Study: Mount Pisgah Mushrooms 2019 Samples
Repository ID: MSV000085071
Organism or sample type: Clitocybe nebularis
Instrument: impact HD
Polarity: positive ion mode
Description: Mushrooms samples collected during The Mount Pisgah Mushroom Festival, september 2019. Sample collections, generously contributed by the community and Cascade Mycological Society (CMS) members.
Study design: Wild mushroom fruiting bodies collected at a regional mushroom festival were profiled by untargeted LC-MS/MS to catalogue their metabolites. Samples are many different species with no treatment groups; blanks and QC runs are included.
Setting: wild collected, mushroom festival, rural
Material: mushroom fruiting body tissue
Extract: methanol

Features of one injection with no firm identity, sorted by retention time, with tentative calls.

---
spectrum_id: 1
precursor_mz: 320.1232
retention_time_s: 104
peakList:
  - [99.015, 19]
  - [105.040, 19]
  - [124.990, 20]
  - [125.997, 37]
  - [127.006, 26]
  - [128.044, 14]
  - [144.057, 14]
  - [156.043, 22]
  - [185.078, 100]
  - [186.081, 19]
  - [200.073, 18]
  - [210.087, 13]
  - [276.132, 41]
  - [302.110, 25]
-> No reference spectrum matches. Formula: undetermined. Mass differences fit CO2 to 276.132.

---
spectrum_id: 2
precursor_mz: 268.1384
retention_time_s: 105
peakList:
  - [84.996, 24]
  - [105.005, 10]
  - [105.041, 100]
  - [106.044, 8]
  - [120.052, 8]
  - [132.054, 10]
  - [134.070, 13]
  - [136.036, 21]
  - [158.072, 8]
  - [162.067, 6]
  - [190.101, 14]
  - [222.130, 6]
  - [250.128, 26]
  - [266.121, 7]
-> Ion formula probably C10H22NO7+. This scan alone may not settle the call.

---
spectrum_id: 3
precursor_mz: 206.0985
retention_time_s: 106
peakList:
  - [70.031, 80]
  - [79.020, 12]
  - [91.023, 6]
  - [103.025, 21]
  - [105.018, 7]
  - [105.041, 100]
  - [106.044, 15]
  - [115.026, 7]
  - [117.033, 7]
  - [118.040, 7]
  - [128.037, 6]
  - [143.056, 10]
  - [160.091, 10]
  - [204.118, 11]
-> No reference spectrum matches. Formula: undetermined.
